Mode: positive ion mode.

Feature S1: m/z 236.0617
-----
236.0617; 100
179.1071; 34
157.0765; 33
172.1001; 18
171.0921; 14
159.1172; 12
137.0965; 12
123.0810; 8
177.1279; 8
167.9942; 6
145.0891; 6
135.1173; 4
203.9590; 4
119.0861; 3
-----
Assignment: Low-mass fragments fit 157.0765 C10H9N2+. No formula scored well. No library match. tR 911 s.

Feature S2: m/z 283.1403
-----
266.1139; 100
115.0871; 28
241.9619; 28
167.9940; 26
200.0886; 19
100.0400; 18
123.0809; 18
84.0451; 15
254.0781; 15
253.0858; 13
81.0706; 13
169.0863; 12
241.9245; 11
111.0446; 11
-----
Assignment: Best ion formula, uncertain: C12H19N4O4+. (p = 0.59). tR 910 s.
Assigned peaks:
m/z 266.1139 C12H16N3O4+ loss of NH3
m/z 169.0863 C9H13O3+
m/z 123.0809 C8H11O+
m/z 115.0871 C5H11N2O+
m/z 111.0446 C6H7O2+
m/z 100.0400 C4H6NO2+
m/z 84.0451 C4H6NO+
m/z 81.0706 C6H9+

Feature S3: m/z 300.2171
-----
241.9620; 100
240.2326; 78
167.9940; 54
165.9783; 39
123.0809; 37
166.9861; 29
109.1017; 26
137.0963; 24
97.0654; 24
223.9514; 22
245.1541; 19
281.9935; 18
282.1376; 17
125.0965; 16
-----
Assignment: Best ion formula, uncertain: C16H30NO4+. (p = 0.59). tR 910 s.
Assigned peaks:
m/z 137.0963 C9H13O+
m/z 125.0965 C8H13O+
m/z 123.0809 C8H11O+
m/z 109.1017 C8H13+
m/z 97.0654 C6H9O+

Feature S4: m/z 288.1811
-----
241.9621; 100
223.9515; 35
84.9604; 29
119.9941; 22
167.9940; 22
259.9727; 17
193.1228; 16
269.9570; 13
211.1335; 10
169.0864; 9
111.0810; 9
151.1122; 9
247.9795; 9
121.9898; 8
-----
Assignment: Best ion formula, uncertain: C14H26NO5+. Some main peaks are unassigned, so the spectrum may be mixed. tR 908 s.

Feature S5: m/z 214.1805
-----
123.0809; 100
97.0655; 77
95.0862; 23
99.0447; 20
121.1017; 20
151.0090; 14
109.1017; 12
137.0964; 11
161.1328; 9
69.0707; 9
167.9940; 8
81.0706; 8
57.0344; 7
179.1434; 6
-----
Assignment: Likely formula C12H20O2 ([M+NH4]+, ion C12H24NO2+). (p = 0.91). tR 908 s.
Assigned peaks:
m/z 179.1434 C12H19O+ loss of H2O + NH3
m/z 161.1328 C12H17+ loss of 2 H2O + NH3
m/z 137.0964 C9H13O+ loss of C3H11NO
m/z 121.1017 C9H13+ loss of C3H11NO2
m/z 109.1017 C8H13+
m/z 99.0447 C5H7O2+
m/z 97.0655 C6H9O+
m/z 95.0862 C7H11+
m/z 81.0706 C6H9+
m/z 69.0707 C5H9+
m/z 57.0344 C3H5O+

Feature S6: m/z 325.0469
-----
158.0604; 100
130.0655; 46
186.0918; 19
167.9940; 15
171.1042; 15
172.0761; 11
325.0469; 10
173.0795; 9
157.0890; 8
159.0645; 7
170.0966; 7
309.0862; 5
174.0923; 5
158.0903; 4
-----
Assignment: Best ion formula, uncertain: C17H13N2OS2+. (p = 0.53). tR 907 s.
Assigned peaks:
m/z 325.0469 C17H13N2OS2+ (precursor)
m/z 172.0761 C11H10NO+
m/z 167.9940 C7H6NS2+
m/z 158.0604 C10H8NO+
m/z 130.0655 C9H8N+

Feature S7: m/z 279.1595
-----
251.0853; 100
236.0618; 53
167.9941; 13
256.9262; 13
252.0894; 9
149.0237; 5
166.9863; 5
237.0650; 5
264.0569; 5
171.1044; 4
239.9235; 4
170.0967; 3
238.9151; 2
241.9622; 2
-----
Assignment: Ion formula C16H23O4+; adduct and structure open. A better scan would help confirm this. Some main peaks are unassigned, so the spectrum may be mixed. tR 910 s.

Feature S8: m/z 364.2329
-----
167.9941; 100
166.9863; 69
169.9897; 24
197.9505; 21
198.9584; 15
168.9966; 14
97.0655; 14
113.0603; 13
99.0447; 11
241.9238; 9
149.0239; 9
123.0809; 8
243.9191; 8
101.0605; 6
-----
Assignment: Low-mass fragments fit 123.0809 C8H11O+, 113.0603 C6H9O2+, 101.0605 C5H9O2+, 99.0447 C5H7O2+, 97.0655 C6H9O+. No formula scored well. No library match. tR 908 s.

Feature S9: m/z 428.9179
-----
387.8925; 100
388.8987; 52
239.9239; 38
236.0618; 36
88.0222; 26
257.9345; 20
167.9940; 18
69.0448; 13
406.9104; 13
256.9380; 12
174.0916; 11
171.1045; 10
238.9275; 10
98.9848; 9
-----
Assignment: Low-mass fragments fit 69.0448 C3H5N2+. No formula scored well. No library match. tR 908 s.

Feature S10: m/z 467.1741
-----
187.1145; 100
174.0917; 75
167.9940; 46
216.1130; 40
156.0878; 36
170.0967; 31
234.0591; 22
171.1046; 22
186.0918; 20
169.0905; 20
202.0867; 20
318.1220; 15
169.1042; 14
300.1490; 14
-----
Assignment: No formula scored well. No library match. tR 909 s.

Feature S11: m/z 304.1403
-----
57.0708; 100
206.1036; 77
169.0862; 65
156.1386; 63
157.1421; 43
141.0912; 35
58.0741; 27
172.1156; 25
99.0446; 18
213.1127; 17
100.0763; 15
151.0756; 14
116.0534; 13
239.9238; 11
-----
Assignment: Low-mass fragments fit 100.0763 C5H10NO+, 99.0446 C5H7O2+, 57.0708 C4H9+. Tentative formulas, best first: C13H22NO7+ 0.50. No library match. tR 910 s.

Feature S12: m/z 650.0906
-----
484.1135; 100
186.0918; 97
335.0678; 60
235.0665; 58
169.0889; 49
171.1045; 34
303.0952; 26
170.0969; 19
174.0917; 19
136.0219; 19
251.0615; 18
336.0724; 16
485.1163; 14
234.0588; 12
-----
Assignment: No formula scored well. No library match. tR 912 s.

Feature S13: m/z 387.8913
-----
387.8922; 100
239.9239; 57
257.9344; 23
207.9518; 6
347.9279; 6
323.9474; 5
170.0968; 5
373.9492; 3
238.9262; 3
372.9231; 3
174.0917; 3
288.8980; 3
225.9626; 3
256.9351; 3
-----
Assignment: Likely inorganic or metal-containing ion. (p = 0.80). tR 911 s.

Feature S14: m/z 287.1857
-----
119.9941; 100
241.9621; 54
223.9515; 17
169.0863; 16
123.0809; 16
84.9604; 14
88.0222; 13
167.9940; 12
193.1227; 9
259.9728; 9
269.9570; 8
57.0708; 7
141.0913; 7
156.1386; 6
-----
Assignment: Low-mass fragments fit 123.0809 C8H11O+, 57.0708 C4H9+. No formula scored well. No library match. tR 908 s.

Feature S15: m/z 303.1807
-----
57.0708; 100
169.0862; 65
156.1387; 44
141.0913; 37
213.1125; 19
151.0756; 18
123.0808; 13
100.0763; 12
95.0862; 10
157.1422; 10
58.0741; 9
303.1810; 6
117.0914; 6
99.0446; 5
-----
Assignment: Best ion formula, uncertain: C15H27O6+. (p = 0.85). tR 907 s.
Assigned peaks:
m/z 303.1810 C15H27O6+ (precursor)
m/z 213.1125 C11H17O4+ loss of C4H10O2
m/z 169.0862 C9H13O3+
m/z 151.0756 C9H11O2+
m/z 141.0913 C8H13O2+
m/z 123.0808 C8H11O+
m/z 117.0914 C6H13O2+
m/z 99.0446 C5H7O2+
m/z 95.0862 C7H11+
m/z 57.0708 C4H9+
Candidates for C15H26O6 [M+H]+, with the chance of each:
COC1OC2COC(C)(C)OC2CC1OC(=O)C(C)(C)C, p=15%
COC1OC(C)C(OC(=O)C(C)(C)C)C2OC(C)(C)OC12, p=9%
other, p=76%

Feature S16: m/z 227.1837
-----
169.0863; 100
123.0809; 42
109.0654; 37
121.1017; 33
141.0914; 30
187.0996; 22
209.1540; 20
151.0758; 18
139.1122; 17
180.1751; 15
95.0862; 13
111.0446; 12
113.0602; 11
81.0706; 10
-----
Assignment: Low-mass fragments fit 95.0862 C7H11+, 81.0706 C6H9+. No formula scored well. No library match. tR 912 s.

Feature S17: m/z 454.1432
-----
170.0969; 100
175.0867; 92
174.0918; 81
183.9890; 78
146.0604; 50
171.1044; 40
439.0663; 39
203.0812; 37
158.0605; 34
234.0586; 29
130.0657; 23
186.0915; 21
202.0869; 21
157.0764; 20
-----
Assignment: Likely formula C23H23N3O5S ([M+H]+, ion C23H24N3O5S+). (p = 0.84). tR 907 s.
Assigned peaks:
m/z 234.0586 C12H12NO2S+
m/z 202.0869 C12H12NO2+
m/z 186.0915 C12H12NO+
m/z 175.0867 C10H11N2O+
m/z 158.0605 C10H8NO+
m/z 157.0764 C10H9N2+
m/z 146.0604 C9H8NO+
m/z 130.0657 C9H8N+
Candidates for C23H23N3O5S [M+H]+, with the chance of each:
CN(C)c1cccc2c(S(=O)(=O)NC(Cc3c[nH]c4ccc(O)cc34)C(=O)O)cccc12 (in silico), p=11%
other, p=89%

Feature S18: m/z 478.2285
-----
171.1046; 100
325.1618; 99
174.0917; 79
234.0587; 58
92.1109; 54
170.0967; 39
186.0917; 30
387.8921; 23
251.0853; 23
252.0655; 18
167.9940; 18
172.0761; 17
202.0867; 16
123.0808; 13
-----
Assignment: Low-mass fragments fit 123.0808 C8H11O+. No formula scored well. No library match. tR 910 s.

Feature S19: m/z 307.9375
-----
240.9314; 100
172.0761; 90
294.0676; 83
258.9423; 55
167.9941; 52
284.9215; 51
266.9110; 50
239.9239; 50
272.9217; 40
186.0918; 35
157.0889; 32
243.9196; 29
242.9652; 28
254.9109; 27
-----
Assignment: No formula scored well. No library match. tR 912 s.

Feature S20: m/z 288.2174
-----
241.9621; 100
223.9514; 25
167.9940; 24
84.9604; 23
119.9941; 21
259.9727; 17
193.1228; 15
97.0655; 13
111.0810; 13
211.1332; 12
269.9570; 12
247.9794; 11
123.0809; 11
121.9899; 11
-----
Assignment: Best ion formula, uncertain: C15H30NO4+. Some main peaks are unassigned, so the spectrum may be mixed. tR 911 s.

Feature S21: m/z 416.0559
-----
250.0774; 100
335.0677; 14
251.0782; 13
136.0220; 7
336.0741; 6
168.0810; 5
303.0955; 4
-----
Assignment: Tentative formulas, best first: C15H15FN3O8S+ 0.18. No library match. tR 909 s.

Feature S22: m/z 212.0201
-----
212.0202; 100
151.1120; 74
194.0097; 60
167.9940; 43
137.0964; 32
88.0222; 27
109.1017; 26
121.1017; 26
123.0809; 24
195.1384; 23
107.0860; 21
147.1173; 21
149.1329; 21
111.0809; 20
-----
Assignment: Losses from the precursor: H2O to 194.0097. No formula scored well. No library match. tR 908 s.

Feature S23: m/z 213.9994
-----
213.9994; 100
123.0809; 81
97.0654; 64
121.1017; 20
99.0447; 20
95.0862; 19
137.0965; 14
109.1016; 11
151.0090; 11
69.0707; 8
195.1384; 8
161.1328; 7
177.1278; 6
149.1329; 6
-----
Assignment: No formula scored well. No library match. tR 908 s.

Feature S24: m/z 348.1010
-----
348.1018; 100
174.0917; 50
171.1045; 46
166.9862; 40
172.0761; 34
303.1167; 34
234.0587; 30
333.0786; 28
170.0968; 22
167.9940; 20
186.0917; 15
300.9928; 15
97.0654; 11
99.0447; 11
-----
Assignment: Low-mass fragments fit 99.0447 C5H7O2+, 97.0654 C6H9O+. No formula scored well. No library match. tR 908 s.

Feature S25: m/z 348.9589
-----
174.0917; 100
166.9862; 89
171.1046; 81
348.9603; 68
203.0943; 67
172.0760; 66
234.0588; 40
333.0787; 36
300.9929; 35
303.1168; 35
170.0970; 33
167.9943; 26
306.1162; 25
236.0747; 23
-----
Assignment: No formula scored well. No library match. tR 911 s.

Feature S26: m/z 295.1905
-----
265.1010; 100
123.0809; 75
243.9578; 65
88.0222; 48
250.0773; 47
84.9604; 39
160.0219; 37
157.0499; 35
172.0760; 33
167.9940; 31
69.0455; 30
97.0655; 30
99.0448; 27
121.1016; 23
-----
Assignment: Best ion formula, uncertain: C17H27O4+. Some main peaks are unassigned, so the spectrum may be mixed. tR 907 s.

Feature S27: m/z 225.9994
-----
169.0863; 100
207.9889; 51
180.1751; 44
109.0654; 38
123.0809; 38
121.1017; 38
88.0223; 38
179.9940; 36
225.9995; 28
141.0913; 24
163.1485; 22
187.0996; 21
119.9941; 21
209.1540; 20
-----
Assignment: Losses from the precursor: H2O to 207.9889, CH2O2 to 179.9940. No formula scored well. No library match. tR 912 s.

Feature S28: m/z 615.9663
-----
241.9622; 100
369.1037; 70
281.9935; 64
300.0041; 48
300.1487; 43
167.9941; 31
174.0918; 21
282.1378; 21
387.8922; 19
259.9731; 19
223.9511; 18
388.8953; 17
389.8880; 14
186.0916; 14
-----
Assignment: No formula scored well. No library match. tR 909 s.

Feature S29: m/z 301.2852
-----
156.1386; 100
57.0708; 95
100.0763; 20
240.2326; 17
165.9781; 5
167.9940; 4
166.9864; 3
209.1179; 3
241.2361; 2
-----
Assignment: Tentative formulas, best first: C17H37N2O2+ 0.83. If right, neutral C17H36N2O2, [M+H]+. Under C17H37N2O2+: main product ions: 240.2326 C15H30NO+, 156.1386 C9H18NO+, 100.0763 C5H10NO+, 57.0708 C4H9+. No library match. tR 908 s.

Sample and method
Source given for the study: environmental samples
Study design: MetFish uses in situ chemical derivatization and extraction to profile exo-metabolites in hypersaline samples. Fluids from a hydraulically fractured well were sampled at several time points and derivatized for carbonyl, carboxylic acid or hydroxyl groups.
Method: amino acid targeted analysis
Material: fracking fluid
Dataset: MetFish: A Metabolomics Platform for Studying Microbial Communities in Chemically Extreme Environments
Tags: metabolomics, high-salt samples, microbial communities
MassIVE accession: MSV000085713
